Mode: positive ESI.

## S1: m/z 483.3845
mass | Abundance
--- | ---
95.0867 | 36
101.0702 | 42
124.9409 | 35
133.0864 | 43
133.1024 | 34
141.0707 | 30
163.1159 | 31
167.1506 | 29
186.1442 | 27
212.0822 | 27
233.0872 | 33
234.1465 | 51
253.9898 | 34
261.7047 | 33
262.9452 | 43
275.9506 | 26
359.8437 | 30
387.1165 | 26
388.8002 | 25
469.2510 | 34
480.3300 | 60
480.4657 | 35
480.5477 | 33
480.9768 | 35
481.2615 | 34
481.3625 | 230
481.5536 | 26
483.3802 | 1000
Tentative composition C30H52NaO3+. This scan alone may not settle the call. It comes off at 461 s.

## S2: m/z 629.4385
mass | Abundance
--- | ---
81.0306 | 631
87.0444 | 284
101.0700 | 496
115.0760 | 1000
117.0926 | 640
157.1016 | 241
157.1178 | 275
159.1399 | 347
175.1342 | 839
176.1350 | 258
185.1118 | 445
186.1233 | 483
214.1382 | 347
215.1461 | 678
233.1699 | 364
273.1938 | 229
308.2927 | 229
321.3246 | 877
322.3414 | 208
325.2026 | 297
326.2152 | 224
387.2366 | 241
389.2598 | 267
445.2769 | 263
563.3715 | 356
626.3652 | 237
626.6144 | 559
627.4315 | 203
Small ions: 157.1016 C12H13+, 115.0760 C6H11O2+, 87.0444 C4H7O2+. No confident formula. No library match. It comes off at 462 s.

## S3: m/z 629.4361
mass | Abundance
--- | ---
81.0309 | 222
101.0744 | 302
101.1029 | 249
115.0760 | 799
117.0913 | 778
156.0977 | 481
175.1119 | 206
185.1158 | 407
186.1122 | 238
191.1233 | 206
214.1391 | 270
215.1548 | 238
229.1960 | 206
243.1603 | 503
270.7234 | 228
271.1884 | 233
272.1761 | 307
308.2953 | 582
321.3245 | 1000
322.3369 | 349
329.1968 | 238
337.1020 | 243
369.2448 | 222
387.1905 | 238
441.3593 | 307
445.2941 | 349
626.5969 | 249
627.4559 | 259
Small ions: 117.0913 C6H13O2+, 115.0760 C6H11O2+. No confident formula. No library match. It comes off at 464 s.

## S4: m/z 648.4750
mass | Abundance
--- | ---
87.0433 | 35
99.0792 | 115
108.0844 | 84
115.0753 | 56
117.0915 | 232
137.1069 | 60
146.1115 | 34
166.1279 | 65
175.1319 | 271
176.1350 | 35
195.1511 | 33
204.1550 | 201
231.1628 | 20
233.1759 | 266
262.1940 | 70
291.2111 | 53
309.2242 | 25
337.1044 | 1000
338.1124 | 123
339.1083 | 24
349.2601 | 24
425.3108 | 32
Small ions: 137.1069 C8H13N2+, 117.0915 C6H13O2+. No confident formula. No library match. It comes off at 469 s.

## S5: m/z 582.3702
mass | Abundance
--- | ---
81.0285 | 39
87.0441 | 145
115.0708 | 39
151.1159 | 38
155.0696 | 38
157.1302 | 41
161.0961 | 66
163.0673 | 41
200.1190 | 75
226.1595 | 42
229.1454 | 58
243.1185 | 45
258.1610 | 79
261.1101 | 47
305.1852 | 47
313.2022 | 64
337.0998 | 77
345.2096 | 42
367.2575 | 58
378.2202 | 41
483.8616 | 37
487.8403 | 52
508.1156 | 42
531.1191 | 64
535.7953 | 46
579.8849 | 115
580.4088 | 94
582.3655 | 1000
Small ions: 87.0441 C4H7O2+. No confident formula. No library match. It comes off at 469 s.

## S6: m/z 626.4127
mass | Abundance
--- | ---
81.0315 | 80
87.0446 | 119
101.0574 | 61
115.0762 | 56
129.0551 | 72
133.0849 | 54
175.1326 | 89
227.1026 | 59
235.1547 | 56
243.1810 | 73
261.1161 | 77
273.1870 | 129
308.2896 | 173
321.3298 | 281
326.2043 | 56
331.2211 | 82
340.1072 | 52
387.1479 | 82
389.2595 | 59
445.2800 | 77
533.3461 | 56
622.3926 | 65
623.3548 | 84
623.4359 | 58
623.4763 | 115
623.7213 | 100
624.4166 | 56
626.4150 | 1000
Small ions: 129.0551 C6H9O3+, 115.0762 C6H11O2+, 87.0446 C4H7O2+. No confident formula. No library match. It comes off at 470 s.

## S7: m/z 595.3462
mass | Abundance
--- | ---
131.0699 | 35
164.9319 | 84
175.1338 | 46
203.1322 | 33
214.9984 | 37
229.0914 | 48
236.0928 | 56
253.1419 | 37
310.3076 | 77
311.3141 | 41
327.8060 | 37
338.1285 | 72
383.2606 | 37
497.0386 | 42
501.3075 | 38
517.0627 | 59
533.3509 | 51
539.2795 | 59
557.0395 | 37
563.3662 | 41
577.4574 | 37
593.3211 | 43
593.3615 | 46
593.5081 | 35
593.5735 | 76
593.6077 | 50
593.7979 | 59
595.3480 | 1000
Tentative composition C30H52NaO10+. This ion alone may not settle the call. It comes off at 472 s.

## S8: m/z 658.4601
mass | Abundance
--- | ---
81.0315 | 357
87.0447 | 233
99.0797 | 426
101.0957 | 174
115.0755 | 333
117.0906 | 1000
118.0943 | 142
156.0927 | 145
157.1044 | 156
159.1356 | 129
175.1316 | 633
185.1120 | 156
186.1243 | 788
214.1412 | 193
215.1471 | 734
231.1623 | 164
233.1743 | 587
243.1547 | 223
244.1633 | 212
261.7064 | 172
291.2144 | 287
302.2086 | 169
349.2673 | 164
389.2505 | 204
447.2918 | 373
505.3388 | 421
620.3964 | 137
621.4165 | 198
Small ions: 115.0755 C6H11O2+, 87.0447 C4H7O2+. No confident formula. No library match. It comes off at 473 s.

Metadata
Source: Homo sapiens
Instrument: maXis
Material: feces
Project: Danone fermentation study
Tags: fecal, fermentation, fermented foods
